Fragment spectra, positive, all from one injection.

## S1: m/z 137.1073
strong (>30%): 137.1074 [C8H13N2+ precursor]
medium (5-30%): 56.0502 [C3H6N+ loss of C5H7N]
weak (<5%): 67.9448 95.0611 [C5H7N2+ loss of C3H6] 97.0646 110.0712 110.0972 [C7H12N+ loss of HCN] 123.0678
Annotation: C8H13N2+; most likely C8H12N2 as [M+H]+. No structure assigned. A better scan would help confirm this. Eluted at 11.7 min.
Structure candidates for C8H12N2 [M+H]+, most likely first: 5-ethenyl-4-[(Z)-prop-1-enyl]-4,5-dihydro-1H-imidazole, C=CC1NC=NC1C=CC: 7%; 4-methyl-4-azaspiro[2.4]heptane-5-carbonitrile, CN1C(C#N)CCC12CC2: 5%; 2,3-diisocyanohexane, [C-]#[N+]C(C)C(CCC)[N+]#[C-]: 5%; other: 83%

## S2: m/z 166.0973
strong (>30%): 124.0871 [C6H10N3+ loss of C2H2O] 166.0972 [C8H12N3O+ precursor]
medium (5-30%): 83.0610 [C4H7N2+ loss of C4H5NO] 84.0451 [C4H6NO+ loss of C4H6N2] 115.9642 125.0712 [C6H9N2O+ loss of C2H3N] 125.0823 125.0906 148.0869 [C8H10N3+ loss of H2O] 149.0709 [C8H9N2O+ loss of NH3]
weak (<5%): 59.0612 80.0504 107.0605 108.0449 116.9720 123.0915 133.9747 138.1031
Annotation: C8H12N3O+; most likely C8H11N3O as [M+H]+. No structure assigned. Eluted at 11.7 min.
Structure candidates for C8H11N3O [M+H]+, most likely first: N-(2,5-dimethylpyrimidin-4-yl)acetamide, CC(=O)Nc1nc(C)ncc1C (in silico): 9%; CC(=O)Nc1cnc(C)nc1C (in silico): 4%; CC(=O)Nc1nc(C)cnc1C (in silico): 4%; other: 83%

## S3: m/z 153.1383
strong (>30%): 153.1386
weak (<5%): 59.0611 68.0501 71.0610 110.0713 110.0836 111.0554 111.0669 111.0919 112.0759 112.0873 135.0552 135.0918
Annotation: Ion formula C9H17N2+; adduct and structure open. A better scan would help confirm this. Eluted at 11.8 min.

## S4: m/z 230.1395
strong (>30%): 230.1405 [C12H16N5+ precursor]
medium (5-30%): 148.0868 [C8H10N3+ loss of C4H6N2] 189.1134 [C10H13N4+ loss of C2H3N]
weak (<5%): 58.0659 [C3H8N+ loss of C9H8N4] 64.9780 211.1245
Annotation: Ion formula C12H16N5+; adduct and structure open. A better scan would help confirm this. Eluted at 11.8 min.

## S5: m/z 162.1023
strong (>30%): 162.1023 [C9H12N3+ precursor]
weak (<5%): 100.0069 121.0760 [C7H9N2+ loss of C2H3N] 121.9664 122.0713 [C6H8N3+ loss of C3H4] 122.0838 [C7H10N2+•] 140.0808
Annotation: Ion formula C9H12N3+; adduct and structure open. A better scan would help confirm this. Eluted at 11.8 min.

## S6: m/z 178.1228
strong (>30%): 119.0494 [C8H7O+ loss of C3H9N] 155.9747 178.1226 [C11H16NO+ precursor]
medium (5-30%): 58.0660 [C3H8N+ loss of C8H8O] 91.0548 [C7H7+ loss of C4H9NO] 96.9380 102.9486 132.9587 136.0871 141.9591
weak (<5%): 59.0740 114.9483 120.9594 126.9725 137.0713 137.0824 137.1074 137.9641 140.9514 142.9667 161.0712 161.1070
Annotation: C11H16NO+; most likely C11H16NO as [M]+. No structure assigned. Eluted at 11.8 min.
Structure candidates for C11H16NO [M]+, most likely first: trimethyl(phenacyl)azanium, C[N+](C)(C)CC(=O)c1ccccc1: 15%; (2-formylphenyl)methyl-trimethylazanium, C[N+](C)(C)Cc1ccccc1C=O: 13%; (4-formylphenyl)methyl-trimethylazanium, C[N+](C)(C)Cc1ccc(C=O)cc1: 4%; other: 68%

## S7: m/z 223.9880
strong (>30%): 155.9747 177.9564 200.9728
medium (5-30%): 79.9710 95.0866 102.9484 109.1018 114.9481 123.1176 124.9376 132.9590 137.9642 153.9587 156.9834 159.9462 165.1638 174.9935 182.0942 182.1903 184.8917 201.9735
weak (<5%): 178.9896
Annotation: Reads as inorganic or metal-containing ion. Eluted at 11.8 min.

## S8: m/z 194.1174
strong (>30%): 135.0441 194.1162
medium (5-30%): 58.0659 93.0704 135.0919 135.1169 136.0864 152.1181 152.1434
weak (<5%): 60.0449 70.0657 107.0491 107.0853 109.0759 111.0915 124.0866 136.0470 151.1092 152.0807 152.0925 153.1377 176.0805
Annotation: Losses from the precursor: C3H9N to 135.0441. By mass alone: 152.1181 C8H14N3+, 135.1169 C10H15+, 135.0919 C8H11N2+, 107.0853 C8H11+, 107.0491 C7H7O+, 93.0704 C7H9+, 70.0657 C4H8N+, 60.0449 C2H6NO+. No formula scored well. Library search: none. Eluted at 11.8 min.

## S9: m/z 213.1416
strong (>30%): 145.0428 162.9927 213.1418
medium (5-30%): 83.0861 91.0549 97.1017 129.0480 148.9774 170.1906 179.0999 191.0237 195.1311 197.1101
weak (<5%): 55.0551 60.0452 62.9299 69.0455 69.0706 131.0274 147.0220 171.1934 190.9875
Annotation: Losses from the precursor: H2O to 195.1311. By mass alone: 97.1017 C7H13+, 83.0861 C6H11+. No formula scored well. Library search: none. Eluted at 11.8 min.

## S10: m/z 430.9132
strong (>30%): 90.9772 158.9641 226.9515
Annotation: Reads as salt cluster ion (C6H6O12Na7+). Eluted at 11.8 min.

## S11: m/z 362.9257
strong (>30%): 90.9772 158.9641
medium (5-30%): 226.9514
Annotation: Reads as salt cluster ion (C5H5O10Na6+). Eluted at 11.8 min.

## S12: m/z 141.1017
strong (>30%): 69.0455 [C3H5N2+ loss of C4H8O] 74.0971 [C4H12N+ loss of C3HNO] 99.0921 [C5H11N2+ loss of C2H2O] 141.1023 [C7H13N2O+ precursor]
medium (5-30%): 55.0550 [C4H7+ loss of C3H6N2O] 56.0503 [C3H6N+ loss of C4H7NO] 58.0660 [C3H8N+ loss of C4H5NO] 59.0611 [C2H7N2+ loss of C5H6O] 60.0452 [C2H6NO+ loss of C5H7N] 70.0658 [C4H8N+ loss of C3H5NO] 75.1004 82.0658 [C5H8N+ loss of C2H5NO] 83.0497 [C5H7O+ loss of C2H6N2] 83.0612 [C4H7N2+ loss of C3H6O] 98.0719 98.0969 [C6H12N+ loss of HNCO] 100.0761 [C5H10NO+ loss of C2H3N] 100.1125 113.1075 [C6H13N2+ loss of CO] 114.0893 118.9675 123.0920 [C7H11N2+ loss of H2O]
Annotation: C7H13N2O+; most likely C7H12N2O as [M+H]+. No structure assigned. Eluted at 11.8 min.

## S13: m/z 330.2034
strong (>30%): 124.0871 [C6H10N3+] 165.1135 [C8H13N4+ loss of C8H11N3O] 207.1241 [C10H15N4O+ loss of C6H9N3]
medium (5-30%): 83.0610 [C4H7N2+] 148.0870 [C8H10N3+ loss of C8H14N4O] 166.0975 [C8H12N3O+ loss of C8H12N4] 230.1396 [C12H16N5+ loss of C4H8N2O]
weak (<5%): 125.0709 125.0909 166.1173 208.1272
Annotation: Ion formula probably C16H24N7O+. This ion alone may not settle the call. Eluted at 11.8 min.

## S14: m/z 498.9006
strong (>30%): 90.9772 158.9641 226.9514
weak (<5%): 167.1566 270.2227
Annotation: Reads as salt cluster ion (C7H3O10F6Na6+). Eluted at 11.8 min.

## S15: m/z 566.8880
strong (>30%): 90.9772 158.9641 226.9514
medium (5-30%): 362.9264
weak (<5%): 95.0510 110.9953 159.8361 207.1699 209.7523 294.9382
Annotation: Reads as inorganic or metal-containing ion. Eluted at 11.8 min.

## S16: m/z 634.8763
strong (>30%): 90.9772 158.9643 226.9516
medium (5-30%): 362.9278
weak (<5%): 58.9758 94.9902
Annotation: Reads as inorganic or metal-containing ion. Eluted at 11.8 min.

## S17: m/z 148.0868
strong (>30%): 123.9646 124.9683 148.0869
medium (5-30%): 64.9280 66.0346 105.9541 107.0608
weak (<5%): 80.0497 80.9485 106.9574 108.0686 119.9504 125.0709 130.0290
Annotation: Ion formula probably C8H10N3+. Eluted at 11.8 min.

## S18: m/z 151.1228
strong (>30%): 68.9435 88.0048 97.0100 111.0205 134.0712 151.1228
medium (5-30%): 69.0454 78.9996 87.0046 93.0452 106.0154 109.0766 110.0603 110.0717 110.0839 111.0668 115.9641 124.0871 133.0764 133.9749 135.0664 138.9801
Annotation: Ion formula probably C9H15N2+. This spectrum alone may not be enough to confirm it. Much of the strong signal is not assigned to this ion. Eluted at 11.8 min.

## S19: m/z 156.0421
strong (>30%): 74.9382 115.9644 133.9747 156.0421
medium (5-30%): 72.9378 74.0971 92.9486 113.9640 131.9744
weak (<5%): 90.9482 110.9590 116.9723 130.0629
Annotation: Reads as inorganic or metal-containing ion. Eluted at 11.9 min.

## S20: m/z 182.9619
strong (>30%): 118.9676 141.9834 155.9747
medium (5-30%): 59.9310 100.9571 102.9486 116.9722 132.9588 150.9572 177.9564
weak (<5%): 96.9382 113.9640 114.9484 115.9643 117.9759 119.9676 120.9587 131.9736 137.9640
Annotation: Reads as inorganic or metal-containing ion. Eluted at 11.9 min.

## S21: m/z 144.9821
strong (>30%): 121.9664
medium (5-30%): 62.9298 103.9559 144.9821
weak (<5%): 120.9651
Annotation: Reads as inorganic or metal-containing ion. Eluted at 11.9 min.

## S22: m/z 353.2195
strong (>30%): 230.1401 [C12H16N5+ loss of C6H9N3]
medium (5-30%): 124.0871 [C6H10N3+] 148.0871 [C8H10N3+] 231.1430
weak (<5%): 83.0611 [C4H7N2+] 90.9775
Annotation: Ion formula probably C18H25N8+. This ion alone may not settle the call. Eluted at 11.9 min.

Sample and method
Organism: Rattus norvegicus
Instrument: Q Exactive
Preparation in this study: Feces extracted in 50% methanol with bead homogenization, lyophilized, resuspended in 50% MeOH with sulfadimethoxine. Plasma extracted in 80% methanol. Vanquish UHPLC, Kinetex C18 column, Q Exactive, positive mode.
Material: blood plasma
Extract: methanol-water methanol-water (4:1)
Strain: Sprague Dawley
Sleep: sleep deprivation
Time: time point 4
Latitude and longitude as deposited: 42.06 N, 87.67 W
Method: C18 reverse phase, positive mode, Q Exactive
Treatment: prebiotic diet (GOS and polydextrose)
Dataset: ONR Primary - Stool and Plasma
